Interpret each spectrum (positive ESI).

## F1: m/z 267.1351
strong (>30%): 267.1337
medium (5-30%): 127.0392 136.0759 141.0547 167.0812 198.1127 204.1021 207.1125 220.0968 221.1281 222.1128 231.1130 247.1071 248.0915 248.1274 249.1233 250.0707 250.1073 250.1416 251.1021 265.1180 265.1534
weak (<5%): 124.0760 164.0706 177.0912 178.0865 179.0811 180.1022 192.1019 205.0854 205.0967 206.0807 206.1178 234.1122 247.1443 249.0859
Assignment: Fragment formulas: 250.1073 C13H16NO4+, 249.1233 C13H17N2O3+, 136.0759 C8H10NO+, 127.0392 C6H7O3+. Ion formula probably C13H19N2O4+. It comes off at 2.8 min.

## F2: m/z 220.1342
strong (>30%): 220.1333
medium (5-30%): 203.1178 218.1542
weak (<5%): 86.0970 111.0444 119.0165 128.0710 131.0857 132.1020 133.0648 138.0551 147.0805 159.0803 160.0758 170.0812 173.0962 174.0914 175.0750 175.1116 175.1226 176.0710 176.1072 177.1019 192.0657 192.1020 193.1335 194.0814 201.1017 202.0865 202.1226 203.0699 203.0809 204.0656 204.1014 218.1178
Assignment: Peaks explained: 176.1072 C11H14NO+, 175.0750 C11H11O2+, 132.1020 C6H14NO2+, 111.0444 C6H7O2+. Ion formula probably C13H18NO2+. It comes off at 2.7 min.

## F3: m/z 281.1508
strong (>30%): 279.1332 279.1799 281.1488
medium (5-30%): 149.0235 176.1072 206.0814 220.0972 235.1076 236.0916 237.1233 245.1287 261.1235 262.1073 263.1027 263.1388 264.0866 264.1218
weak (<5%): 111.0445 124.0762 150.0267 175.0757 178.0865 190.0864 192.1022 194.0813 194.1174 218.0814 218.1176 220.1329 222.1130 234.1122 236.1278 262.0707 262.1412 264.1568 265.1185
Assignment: Main product ions: 263.1388 C14H19N2O3+, 245.1287 C14H17N2O2+, 237.1233 C12H17N2O3+, 206.0814 C11H12NO3+, 176.1072 C11H14NO+, 149.0235 C8H5O3+. Ion formula probably C14H21N2O4+. It comes off at 2.8 min.

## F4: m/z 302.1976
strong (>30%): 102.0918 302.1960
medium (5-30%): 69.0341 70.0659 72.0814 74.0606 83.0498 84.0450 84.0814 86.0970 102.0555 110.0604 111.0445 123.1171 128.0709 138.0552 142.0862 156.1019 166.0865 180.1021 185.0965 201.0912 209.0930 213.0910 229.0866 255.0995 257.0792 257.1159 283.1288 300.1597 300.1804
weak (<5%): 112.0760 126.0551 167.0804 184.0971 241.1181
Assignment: Peaks explained: 123.1171 C9H15+, 102.0918 C5H12NO+, 86.0970 C5H12N+, 83.0498 C5H7O+. Ion C15H28NO5+, likely [M+H]+ of C15H27NO5; structure open. It comes off at 2.8 min.
Chance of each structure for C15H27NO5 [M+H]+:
  CCON1C(C)(C)CC(OC(=O)CCC(=O)O)CC1(C)C (16%)
  CC1(C)CC(OC(=O)CCC(=O)O)CC(C)(C)N1CCO (13%)
  COCCN1C(C)CC(OC(=O)CCC(=O)O)CC1(C)C (4%)
  something else (67%)

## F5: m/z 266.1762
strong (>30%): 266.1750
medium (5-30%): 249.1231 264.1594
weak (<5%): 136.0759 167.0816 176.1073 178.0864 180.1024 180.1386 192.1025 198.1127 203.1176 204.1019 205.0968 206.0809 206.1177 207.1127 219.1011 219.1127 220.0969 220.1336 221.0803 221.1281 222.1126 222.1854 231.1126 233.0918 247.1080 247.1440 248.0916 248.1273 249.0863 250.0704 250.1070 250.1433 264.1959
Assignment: Fragment formulas: 198.1127 C10H16NO3+, 136.0759 C8H10NO+. Ion formula probably C15H24NO3+. It comes off at 2.8 min.

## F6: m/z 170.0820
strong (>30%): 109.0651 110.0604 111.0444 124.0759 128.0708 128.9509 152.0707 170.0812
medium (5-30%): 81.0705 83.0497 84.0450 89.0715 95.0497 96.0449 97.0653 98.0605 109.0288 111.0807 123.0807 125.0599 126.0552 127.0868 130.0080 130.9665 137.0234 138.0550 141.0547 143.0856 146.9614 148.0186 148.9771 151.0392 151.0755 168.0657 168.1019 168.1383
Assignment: Main product ions: 152.0707 C8H10NO2+, 128.0708 C6H10NO2+, 124.0759 C7H10NO+, 111.0444 C6H7O2+, 110.0604 C6H8NO+, 109.0651 C7H9O+. Ion formula C8H12NO3+; adduct and structure open. It comes off at 2.7 min.

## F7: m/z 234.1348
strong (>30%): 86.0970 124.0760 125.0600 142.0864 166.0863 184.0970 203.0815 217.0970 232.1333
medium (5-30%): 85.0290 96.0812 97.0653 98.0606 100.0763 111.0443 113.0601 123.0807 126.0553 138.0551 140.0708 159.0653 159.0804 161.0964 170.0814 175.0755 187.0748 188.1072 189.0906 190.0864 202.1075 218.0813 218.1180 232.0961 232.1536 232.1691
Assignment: Main product ions: 184.0970 C9H14NO3+, 125.0600 C7H9O2+. Ion C10H20NO5+, likely [M+H]+ of C10H19NO5; structure open. It comes off at 2.8 min.

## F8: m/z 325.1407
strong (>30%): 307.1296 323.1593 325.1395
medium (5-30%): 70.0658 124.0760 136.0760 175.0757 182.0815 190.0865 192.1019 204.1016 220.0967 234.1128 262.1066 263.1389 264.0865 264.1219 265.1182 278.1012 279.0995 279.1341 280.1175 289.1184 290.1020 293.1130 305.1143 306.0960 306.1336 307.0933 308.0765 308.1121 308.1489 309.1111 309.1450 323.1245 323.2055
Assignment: Peaks explained: 307.1296 C15H19N2O5+, 290.1020 C15H16NO5+, 280.1175 C14H18NO5+, 279.1341 C14H19N2O4+, 136.0760 C8H10NO+, 124.0760 C7H10NO+. Ion formula C15H21N2O6+; adduct and structure open. It comes off at 2.7 min.

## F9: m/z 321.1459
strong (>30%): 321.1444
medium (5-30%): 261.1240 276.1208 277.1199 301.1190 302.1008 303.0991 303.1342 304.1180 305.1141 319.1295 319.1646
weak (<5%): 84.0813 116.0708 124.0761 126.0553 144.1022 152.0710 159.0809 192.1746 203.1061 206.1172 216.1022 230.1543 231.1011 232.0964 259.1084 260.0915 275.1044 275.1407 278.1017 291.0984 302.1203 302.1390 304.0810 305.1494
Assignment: Fragment formulas: 305.1141 C15H17N2O5+, 304.1180 C16H18NO5+, 303.1342 C16H19N2O4+, 277.1199 C14H17N2O4+. Ion formula C16H21N2O5+; adduct and structure open. It comes off at 2.8 min.

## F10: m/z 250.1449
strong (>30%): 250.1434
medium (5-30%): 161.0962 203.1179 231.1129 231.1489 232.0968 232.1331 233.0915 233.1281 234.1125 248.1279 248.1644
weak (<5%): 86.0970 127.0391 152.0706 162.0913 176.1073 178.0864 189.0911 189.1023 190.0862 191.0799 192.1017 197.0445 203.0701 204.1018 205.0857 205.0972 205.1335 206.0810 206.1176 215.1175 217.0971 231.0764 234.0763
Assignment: Fragment formulas: 234.1125 C13H16NO3+, 161.0962 C11H13O+. Ion formula probably C14H20NO3+. It comes off at 2.8 min.

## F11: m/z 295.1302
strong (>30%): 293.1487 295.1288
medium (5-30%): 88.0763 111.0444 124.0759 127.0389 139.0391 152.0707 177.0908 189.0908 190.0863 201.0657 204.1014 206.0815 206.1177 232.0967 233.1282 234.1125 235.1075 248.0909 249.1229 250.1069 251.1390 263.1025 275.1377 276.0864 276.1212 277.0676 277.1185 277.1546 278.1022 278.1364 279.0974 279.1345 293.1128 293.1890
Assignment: Assigned ions: 278.1022 C14H16NO5+, 277.1185 C14H17N2O4+. Ion C14H19N2O5+, likely [M+H]+ of C14H18N2O5; structure open. It comes off at 2.8 min.

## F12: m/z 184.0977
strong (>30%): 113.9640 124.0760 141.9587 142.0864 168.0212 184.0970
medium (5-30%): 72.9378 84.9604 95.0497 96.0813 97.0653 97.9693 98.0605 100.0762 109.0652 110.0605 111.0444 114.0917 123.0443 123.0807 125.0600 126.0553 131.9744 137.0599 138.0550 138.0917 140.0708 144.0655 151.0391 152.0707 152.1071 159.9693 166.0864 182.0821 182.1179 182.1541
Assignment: Main product ions: 142.0864 C7H12NO2+, 124.0760 C7H10NO+. Ion formula probably C9H14NO3+. It comes off at 2.8 min.

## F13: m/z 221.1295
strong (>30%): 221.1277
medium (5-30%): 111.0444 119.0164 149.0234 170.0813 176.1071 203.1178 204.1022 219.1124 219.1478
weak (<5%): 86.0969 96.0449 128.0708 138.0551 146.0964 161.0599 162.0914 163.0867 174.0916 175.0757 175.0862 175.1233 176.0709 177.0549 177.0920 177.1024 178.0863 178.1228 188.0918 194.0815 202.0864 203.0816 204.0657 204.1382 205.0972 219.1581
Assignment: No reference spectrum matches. No formula scored well. Mass differences fit NH3 to 204.1022, H2O to 203.1178, CH3NO to 176.1071, CH2O2 to 175.1233. Small ions: 146.0964 C10H12N+, 96.0449 C5H6NO+, 86.0969 C5H12N+. Often a marker: 86.0969 (leucine or isoleucine immonium); isomers are possible. It comes off at 2.7 min.

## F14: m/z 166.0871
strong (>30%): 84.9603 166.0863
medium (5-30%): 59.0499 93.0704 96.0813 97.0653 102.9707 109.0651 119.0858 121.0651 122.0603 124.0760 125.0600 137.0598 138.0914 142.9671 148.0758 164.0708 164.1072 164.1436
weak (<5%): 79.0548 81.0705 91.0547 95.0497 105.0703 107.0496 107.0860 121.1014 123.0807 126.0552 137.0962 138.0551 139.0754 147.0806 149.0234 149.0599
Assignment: Main product ions: 137.0598 C8H9O2+, 125.0600 C7H9O2+, 124.0760 C7H10NO+, 121.0651 C8H9O+, 97.0653 C6H9O+, 96.0813 C6H10N+. Ion formula C9H12NO2+; adduct and structure open. It comes off at 2.8 min.
Chance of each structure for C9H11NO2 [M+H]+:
  Norsalsolinol, Oc1cc2c(cc1O)CNCC2 (16%)
  4a,5,8,8a-tetrahydro-4H-isoquinoline-1,3-dione, O=C1CC2CC=CCC2C(=O)N1 (6%)
  something else (78%)

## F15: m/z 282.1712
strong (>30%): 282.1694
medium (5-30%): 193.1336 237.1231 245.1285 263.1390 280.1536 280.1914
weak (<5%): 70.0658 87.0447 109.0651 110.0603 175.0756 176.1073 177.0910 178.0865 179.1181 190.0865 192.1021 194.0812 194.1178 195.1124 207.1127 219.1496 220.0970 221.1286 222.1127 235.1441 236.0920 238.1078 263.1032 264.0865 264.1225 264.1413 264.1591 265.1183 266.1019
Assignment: Fragments: 264.1591 C15H22NO3+, 220.0970 C12H14NO3+, 194.0812 C10H12NO3+, 176.1073 C11H14NO+. Ion C15H24NO4+, likely [M+H]+ of C15H23NO4; structure open. It comes off at 2.7 min.

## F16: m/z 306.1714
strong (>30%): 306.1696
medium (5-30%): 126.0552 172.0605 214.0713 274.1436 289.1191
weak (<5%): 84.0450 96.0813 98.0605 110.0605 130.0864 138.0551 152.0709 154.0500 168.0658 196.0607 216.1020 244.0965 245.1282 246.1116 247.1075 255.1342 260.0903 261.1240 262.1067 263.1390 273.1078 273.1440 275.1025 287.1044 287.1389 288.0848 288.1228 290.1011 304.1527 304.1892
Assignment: Assigned ions: 274.1436 C16H20NO3+, 172.0605 C7H10NO4+, 138.0551 C7H8NO2+, 126.0552 C6H8NO2+, 96.0813 C6H10N+, 84.0450 C4H6NO+. Ion formula probably C17H24NO4+. It comes off at 2.7 min.

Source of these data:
Listed for the study as a whole: Synechococcus, environmental samples
Instrument: Q Exactive HF-X
Study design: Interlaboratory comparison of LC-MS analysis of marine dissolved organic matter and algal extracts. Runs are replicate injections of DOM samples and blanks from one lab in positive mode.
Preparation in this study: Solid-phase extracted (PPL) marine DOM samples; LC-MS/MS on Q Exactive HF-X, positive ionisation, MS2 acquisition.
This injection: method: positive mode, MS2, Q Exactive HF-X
Dataset: DOM Interlab-LCMS 2021 - lab 18
Tags: DOM, Interlab LCMS
Accession: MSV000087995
